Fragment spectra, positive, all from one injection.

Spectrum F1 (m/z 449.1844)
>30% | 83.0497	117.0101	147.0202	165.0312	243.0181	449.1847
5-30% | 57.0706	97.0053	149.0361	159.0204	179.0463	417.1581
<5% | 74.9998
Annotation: Ion formula probably C20H35O7P2+. Retention 1.1 min.
Fragment ions: 449.1847: C20H35O7P2+ precursor; 417.1581: C19H31O6P2+ (loss of CH4O); 243.0181: C6H13O6P2+; 179.0463: C6H12O4P+; 165.0312: C5H10O4P+; 159.0204: C6H8O3P+; 149.0361: C5H10O3P+; 147.0202: C5H8O3P+; 97.0053: CH6O3P+; 83.0497: C5H7O+; 57.0706: C4H9+

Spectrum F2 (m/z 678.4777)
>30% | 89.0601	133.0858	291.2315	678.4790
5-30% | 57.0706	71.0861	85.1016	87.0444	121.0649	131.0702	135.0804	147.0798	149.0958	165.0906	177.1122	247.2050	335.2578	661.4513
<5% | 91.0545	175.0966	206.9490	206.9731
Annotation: [M+NH4]+ of C35H64O11; a weak lead is CCCCCCCCCc1ccc(OCCOCCOCCOCCOCCOCCOCCOCCOCCOCCO)cc1 or something close to it. Retention 1.1 min.
Fragment ions: 678.4790: C35H68NO11+ precursor; 661.4513: C35H65O11+ (loss of NH3); 335.2578: C21H35O3+; 291.2315: C19H31O2+; 177.1122: C8H17O4+; 175.0966: C8H15O4+; 165.0906: C10H13O2+; 149.0958: C10H13O+; 147.0798: C10H11O+; 135.0804: C9H11O+; 133.0858: C6H13O3+; 131.0702: C6H11O3+; 121.0649: C8H9O+; 91.0545: C7H7+; 89.0601: C4H9O2+; 87.0444: C4H7O2+; 85.1016: C6H13+; 71.0861: C5H11+; 57.0706: C4H9+
Candidates for C35H64O11 [M+NH4]+, with the chance of each: CCCCCCCCCc1ccc(OCCOCCOCCOCCOCCOCCOCCOCCOCCOCCO)cc1: 0.18; CCCCCCC(C)(C)c1ccc(OCCOCCOCCOCCOCCOCCOCCOCCOCCOCCO)cc1: 0.14; CC(C)CC(C)CC(C)c1ccc(OCCOCCOCCOCCOCCOCCOCCOCCOCCOCCO)cc1: 0.06; none of these: 0.62

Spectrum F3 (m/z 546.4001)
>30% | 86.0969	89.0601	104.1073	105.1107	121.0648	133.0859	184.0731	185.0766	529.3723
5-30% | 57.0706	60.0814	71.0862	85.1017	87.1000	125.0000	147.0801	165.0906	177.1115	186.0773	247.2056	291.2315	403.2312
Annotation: By mass alone: 104.1073 C5H14NO+, 89.0601 C4H9O2+, 86.0969 C5H12N+, 85.1017 C6H13+, 71.0862 C5H11+, 60.0814 C3H10N+, 57.0706 C4H9+. Possible markers: 104.1073 (choline), 89.0601 (polyethylene glycol unit). Retention 1.2 min.

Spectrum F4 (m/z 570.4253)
>30% | 86.0969	104.1073	181.0968	184.0731
5-30% | 60.0814	124.9998	149.0592	206.7804	219.1735	237.1595	329.1493	385.2116	441.2739	497.3390	552.3439
<5% | 146.9820	163.1125
Annotation: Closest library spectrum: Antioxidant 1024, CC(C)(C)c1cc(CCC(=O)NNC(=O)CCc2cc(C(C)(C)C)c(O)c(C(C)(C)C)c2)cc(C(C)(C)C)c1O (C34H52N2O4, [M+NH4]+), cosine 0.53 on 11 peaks; too weak to name it. Candidate ion formulas, none certain: C34H56N3O4+ (86% of fragment height). By mass alone: 104.1073 C5H14NO+, 86.0969 C5H12N+, 60.0814 C3H10N+. Possible markers: 104.1073 (choline). Retention 1.2 min.

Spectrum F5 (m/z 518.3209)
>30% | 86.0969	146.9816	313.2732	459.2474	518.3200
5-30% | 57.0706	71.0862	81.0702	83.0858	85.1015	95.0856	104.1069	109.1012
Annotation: Likely the lipid LPC 16:0 (C24H50NO7P, [M+Na]+). Retention 1.5 min.
Fragment ions: 518.3200: C24H50NNaO7P+ precursor; 459.2474: C21H41NaO7P+ (loss of C3H9N); 313.2732: C19H37O3+; 146.9816: C2H5NaO4P+; 109.1012: C8H13+; 104.1069: C5H14NO+; 95.0856: C7H11+; 86.0969: C5H12N+; 85.1015: C6H13+; 83.0858: C6H11+; 81.0702: C6H9+; 71.0862: C5H11+; 57.0706: C4H9+

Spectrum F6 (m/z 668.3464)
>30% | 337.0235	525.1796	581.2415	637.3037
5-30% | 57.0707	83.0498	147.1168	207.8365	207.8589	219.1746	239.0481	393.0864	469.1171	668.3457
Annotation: Ion formula probably C34H56NO8P2+. This ion alone may not settle the call. Retention 1.5 min.
Fragment ions: 668.3457: C34H56NO8P2+ precursor; 581.2415: C29H43O8P2+ (loss of C5H13N); 525.1796: C25H35O8P2+ (loss of C9H21N); 469.1171: C21H27O8P2+ (loss of C13H29N); 393.0864: C15H23O8P2+; 337.0235: C11H15O8P2+; 239.0481: C11H12O4P+; 219.1746: C15H23O+; 147.1168: C11H15+; 83.0498: C5H7O+; 57.0707: C4H9+

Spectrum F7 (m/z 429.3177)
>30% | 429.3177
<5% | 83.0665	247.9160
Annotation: Ion formula C22H46NaO6+; adduct and structure open. This ion alone may not settle the call. Retention 1.6 min.

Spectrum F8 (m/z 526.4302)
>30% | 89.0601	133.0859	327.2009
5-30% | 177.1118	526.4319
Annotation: C27H60NO8+; most likely C27H56O8 as [M+NH4]+. No structure assigned. Likely class: Organooxygen compounds. Retention 1.6 min.
Fragment ions: 526.4319: C27H60NO8+ precursor; 327.2009: C14H31O8+ (loss of C13H29N)

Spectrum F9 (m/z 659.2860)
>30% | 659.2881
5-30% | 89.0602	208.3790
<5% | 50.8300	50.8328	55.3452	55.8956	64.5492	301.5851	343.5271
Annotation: Ion formula probably C33H50NaO8P2+. This ion alone may not settle the call. Retention 1.7 min.

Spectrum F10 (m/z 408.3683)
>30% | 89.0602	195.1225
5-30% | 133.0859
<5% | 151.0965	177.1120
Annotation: [M+NH4]+ of C22H46O5; a weak lead is 2-[2-[2-(2-tetradecoxyethoxy)ethoxy]ethoxy]ethanol, CCCCCCCCCCCCCCOCCOCCOCCOCCO or something close to it. Retention 2.1 min.
Fragment ions: 195.1225: C8H19O5+; 151.0965: C6H15O4+
Candidates for C22H46O5 [M+NH4]+, with the chance of each: 2-[2-[2-(2-tetradecoxyethoxy)ethoxy]ethoxy]ethanol, CCCCCCCCCCCCCCOCCOCCOCCOCCO: 0.64; none of these: 0.36

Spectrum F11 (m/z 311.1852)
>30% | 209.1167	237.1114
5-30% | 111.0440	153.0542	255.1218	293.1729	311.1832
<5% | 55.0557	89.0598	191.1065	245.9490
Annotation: Ion formula probably C17H27O5+. This spectrum alone may not be enough to confirm it. Retention 2.2 min.

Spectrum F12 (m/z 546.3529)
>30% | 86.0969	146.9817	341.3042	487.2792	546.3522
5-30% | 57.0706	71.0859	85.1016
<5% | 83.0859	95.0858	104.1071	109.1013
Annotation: C26H54NNaO7P+; most likely C26H54NO7P as [M+Na]+. No structure assigned. Retention 2.2 min.
Fragment ions: 546.3522: C26H54NNaO7P+ precursor; 487.2792: C23H45NaO7P+ (loss of C3H9N); 146.9817: C2H5NaO4P+; 109.1013: C8H13+; 104.1071: C5H14NO+; 95.0858: C7H11+; 86.0969: C5H12N+; 85.1016: C6H13+; 83.0859: C6H11+; 71.0859: C5H11+; 57.0706: C4H9+

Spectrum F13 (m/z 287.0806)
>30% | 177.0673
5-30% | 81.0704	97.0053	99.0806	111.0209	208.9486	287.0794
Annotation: [M+H]+ of C9H20O6P2; a weak lead is CCC1(COP(C)(=O)OC)COP(C)(=O)OC1 or something close to it. Likely class: Organooxygen compounds. Retention 2.2 min.
Fragment ions: 287.0794: C9H21O6P2+ precursor; 177.0673: C7H14O3P+ (loss of C2H7O3P); 111.0209: C2H8O3P+ (loss of C7H13O3P); 99.0806: C6H11O+ (loss of C3H10O5P2); 97.0053: CH6O3P+ (loss of C8H15O3P); 81.0704: C6H9+
Candidates for C9H20O6P2 [M+H]+, with the chance of each: CCC1(COP(C)(=O)OC)COP(C)(=O)OC1: 0.48; none of these: 0.52

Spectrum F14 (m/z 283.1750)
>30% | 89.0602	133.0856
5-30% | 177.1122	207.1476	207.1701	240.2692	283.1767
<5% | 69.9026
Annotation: Likely Hexaethylene glycol, OCCOCCOCCOCCOCCOCCO (C12H26O7, [M+H]+). Likely class: Organooxygen compounds. A better scan would help confirm this. Retention 2.2 min.
Fragment ions: 283.1767: C12H27O7+ precursor; 177.1122: C8H17O4+ (loss of C4H10O3); 133.0856: C6H13O3+ (loss of C6H14O4); 89.0602: C4H9O2+ (loss of C8H18O5)
Candidates for C12H26O7 [M+H]+, with the chance of each: Hexaethylene glycol, OCCOCCOCCOCCOCCOCCO: 0.76; none of these: 0.24

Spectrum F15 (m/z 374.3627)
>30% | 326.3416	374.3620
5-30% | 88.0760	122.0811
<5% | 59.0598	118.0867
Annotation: [M+H]+ of C22H47NO3; a weak lead is N,N-bis(2-hydroxyethyl)octadecan-1-amine oxide, CCCCCCCCCCCCCCCCCC[N+]([O-])(CCO)CCO or something close to it. Retention 2.3 min.
Fragment ions: 374.3620: C22H48NO3+ precursor; 326.3416: C21H44NO+ (loss of CH4O2); 122.0811: C4H12NO3+; 118.0867: C5H12NO2+; 88.0760: C4H10NO+
Candidates for C22H47NO3 [M+H]+, with the chance of each: N,N-bis(2-hydroxyethyl)octadecan-1-amine oxide, CCCCCCCCCCCCCCCCCC[N+]([O-])(CCO)CCO: 0.56; none of these: 0.44

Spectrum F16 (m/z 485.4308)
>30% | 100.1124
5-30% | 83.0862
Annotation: Ion formula probably C28H57N2O4+. Retention 2.4 min.
Fragment ions: 100.1124: C6H14N+; 83.0862: C6H11+

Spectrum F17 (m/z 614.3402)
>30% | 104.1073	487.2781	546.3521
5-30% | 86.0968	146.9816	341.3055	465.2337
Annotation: By mass alone: 104.1073 C5H14NO+, 86.0968 C5H12N+. Possible markers: 104.1073 (choline), 86.0968 (leucine or isoleucine immonium). Retention 2.4 min.

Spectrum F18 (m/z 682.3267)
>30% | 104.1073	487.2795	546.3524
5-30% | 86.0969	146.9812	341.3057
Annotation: Candidate ion formulas, none certain: C30H52NO16+ (86% of fragment height). By mass alone: 104.1073 C5H14NO+, 86.0969 C5H12N+. Possible markers: 104.1073 (choline), 86.0969 (leucine or isoleucine immonium). Retention 2.4 min.

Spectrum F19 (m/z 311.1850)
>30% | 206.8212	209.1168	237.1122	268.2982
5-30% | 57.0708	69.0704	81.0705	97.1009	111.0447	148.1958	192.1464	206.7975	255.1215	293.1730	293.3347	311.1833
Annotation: Ion formula probably C17H27O5+. Retention 2.7 min.
Fragment ions: 311.1833: C17H27O5+ precursor; 237.1122: C13H17O4+ (loss of C4H10O); 209.1168: C12H17O3+ (loss of C5H10O2); 111.0447: C6H7O2+; 97.1009: C7H13+; 81.0705: C6H9+; 69.0704: C5H9+; 57.0708: C4H9+

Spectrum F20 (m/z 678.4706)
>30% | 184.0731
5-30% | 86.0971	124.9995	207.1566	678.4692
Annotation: C35H69NO9P+; most likely C35H68NO9P as [M+H]+. No structure assigned. Retention 2.9 min.
Fragment ions: 678.4692: C35H69NO9P+ precursor; 184.0731: C5H15NO4P+; 124.9995: C2H6O4P+; 86.0971: C5H12N+

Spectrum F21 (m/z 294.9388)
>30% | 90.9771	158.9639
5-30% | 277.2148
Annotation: Reads as inorganic or metal-containing ion. A better scan would help confirm this. Retention 3.3 min.

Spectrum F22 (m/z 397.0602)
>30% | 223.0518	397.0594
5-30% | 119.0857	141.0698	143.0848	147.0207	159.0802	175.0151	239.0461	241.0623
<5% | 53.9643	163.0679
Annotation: By mass alone: 141.0698 C11H9+, 119.0857 C9H11+. Retention 3.5 min.

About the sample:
Source: Homo sapiens
Acquired on: Q-Exactive HF
Time: before training
Treatment: before mindfulness training (control)
Study: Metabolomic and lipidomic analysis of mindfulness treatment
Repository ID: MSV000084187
